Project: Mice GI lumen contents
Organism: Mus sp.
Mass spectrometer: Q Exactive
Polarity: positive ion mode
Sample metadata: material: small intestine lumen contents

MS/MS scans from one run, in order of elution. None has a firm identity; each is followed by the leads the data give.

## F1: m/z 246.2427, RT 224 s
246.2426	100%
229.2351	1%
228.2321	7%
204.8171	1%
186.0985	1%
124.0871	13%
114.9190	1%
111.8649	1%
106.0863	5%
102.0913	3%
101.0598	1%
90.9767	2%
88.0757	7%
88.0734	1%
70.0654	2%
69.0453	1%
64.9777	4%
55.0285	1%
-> Composition C14H32NO2+; not identified further. Class: Fatty Acyls. A better scan would help confirm this. Confidence 0.98.
Fragment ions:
- 246.2426: C14H32NO2+ precursor
- 228.2321: C14H30NO+ loss of H2O
- 101.0598: C5H9O2+

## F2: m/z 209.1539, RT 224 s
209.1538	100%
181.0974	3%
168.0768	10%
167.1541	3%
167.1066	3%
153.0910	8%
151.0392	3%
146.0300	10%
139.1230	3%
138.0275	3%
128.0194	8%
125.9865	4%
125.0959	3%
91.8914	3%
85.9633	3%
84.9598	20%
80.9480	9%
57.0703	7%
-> Composition C13H21O2+; not identified further. A better scan would help confirm this.

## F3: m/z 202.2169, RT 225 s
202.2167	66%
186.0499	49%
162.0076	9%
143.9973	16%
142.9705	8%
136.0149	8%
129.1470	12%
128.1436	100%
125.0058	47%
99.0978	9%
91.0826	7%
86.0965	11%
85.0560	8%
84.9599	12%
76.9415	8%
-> Composition C12H28NO+; not identified further. A better scan would help confirm this.

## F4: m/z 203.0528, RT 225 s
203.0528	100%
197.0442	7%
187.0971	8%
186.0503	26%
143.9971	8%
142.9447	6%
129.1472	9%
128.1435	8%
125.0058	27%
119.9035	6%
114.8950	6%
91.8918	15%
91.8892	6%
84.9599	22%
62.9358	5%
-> [M+H]+ of C12H10OS; best candidate, uncertain: Diphenylsulfoxide, [O-][S+](c1ccccc1)c1ccccc1.

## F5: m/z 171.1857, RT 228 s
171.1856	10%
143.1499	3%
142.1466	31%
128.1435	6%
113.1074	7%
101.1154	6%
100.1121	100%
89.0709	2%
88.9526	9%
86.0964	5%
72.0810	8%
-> Ion C10H23N2+, likely [M+H]+ of C10H22N2; structure open. Confidence 0.89.
Candidates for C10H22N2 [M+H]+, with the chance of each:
- N,N,N',N'-tetraethylethene-1,2-diamine, CCN(C=CN(CC)CC)CC, p=17%
- not listed, p=83%
Fragment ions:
- 171.1856: C10H23N2+ precursor
- 128.1435: C8H18N+ loss of C2H5N
- 113.1074: C6H13N2+ loss of C4H10
- 100.1121: C6H14N+ loss of C4H9N
- 86.0964: C5H12N+ loss of C5H11N
- 72.0810: C4H10N+ loss of C6H13N

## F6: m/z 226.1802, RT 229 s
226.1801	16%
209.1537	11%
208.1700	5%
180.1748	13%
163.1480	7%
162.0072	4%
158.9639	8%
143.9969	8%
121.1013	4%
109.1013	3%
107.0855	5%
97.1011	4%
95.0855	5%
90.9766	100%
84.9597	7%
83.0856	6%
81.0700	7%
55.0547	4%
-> Best ion formula, uncertain: C13H24NO2+. Some main peaks are unassigned, so the spectrum may be mixed.

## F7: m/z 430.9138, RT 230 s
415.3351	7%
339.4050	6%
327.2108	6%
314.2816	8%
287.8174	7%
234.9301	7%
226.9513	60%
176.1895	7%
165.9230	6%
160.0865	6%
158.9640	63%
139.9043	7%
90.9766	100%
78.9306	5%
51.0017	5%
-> Likely salt cluster ion: C6H6O12Na7+. Confidence 0.84.

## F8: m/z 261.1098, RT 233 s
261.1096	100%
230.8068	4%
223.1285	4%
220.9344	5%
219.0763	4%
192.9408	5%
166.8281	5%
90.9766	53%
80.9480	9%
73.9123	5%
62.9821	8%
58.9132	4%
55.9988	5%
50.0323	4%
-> Likely inorganic or metal-containing ion. Confidence 0.80.

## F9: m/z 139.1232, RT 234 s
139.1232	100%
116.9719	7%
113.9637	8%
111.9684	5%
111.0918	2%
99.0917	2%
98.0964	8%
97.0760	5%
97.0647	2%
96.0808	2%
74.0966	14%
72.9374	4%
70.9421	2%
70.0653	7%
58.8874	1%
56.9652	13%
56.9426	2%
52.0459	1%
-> Best ion formula, uncertain: C8H15N2+. The call may need more than this one scan.

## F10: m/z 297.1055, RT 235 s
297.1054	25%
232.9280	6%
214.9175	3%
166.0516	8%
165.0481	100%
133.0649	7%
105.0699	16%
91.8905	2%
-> Best ion formula, uncertain: C17H17N2OS+. Confidence 0.89.
Fragment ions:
- 297.1054: C17H17N2OS+ precursor
- 165.0481: C8H9N2S+
- 133.0649: C9H9O+
- 105.0699: C8H9+

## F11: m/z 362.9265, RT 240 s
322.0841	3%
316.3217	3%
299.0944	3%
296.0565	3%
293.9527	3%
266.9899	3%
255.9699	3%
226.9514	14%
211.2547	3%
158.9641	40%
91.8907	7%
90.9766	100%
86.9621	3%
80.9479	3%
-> Likely inorganic or metal-containing ion. Confidence 0.80.

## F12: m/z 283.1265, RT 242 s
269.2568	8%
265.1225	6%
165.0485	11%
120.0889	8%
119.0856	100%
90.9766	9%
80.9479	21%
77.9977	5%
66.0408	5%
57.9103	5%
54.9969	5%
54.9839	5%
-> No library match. Tentative formulas, best first: C17H19N2S+, score 0.22. By mass alone: 119.0856 C9H11+.

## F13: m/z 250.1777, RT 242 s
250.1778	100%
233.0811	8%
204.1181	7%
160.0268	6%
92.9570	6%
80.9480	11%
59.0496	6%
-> Composition C13H25NNaO2+; not identified further. This ion alone may not settle the call.

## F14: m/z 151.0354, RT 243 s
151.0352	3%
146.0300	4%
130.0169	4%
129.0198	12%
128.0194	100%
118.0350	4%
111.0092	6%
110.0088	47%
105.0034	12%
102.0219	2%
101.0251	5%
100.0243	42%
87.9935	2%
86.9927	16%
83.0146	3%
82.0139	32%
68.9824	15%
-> Likely magnesium adduct ion: MgC5H7N2O2+. Confidence 0.79.

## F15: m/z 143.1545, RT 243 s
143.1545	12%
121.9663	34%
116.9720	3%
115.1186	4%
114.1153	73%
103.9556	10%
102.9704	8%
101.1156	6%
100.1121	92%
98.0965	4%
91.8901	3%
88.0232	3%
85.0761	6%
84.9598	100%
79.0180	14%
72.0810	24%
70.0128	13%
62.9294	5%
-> Ion C8H19N2+, likely [M+H]+ of C8H18N2; structure open. Confidence 0.74.
Fragment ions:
- 143.1545: C8H19N2+ precursor
- 100.1121: C6H14N+ loss of C2H5N
- 85.0761: C4H9N2+ loss of C4H10
- 72.0810: C4H10N+ loss of C4H9N
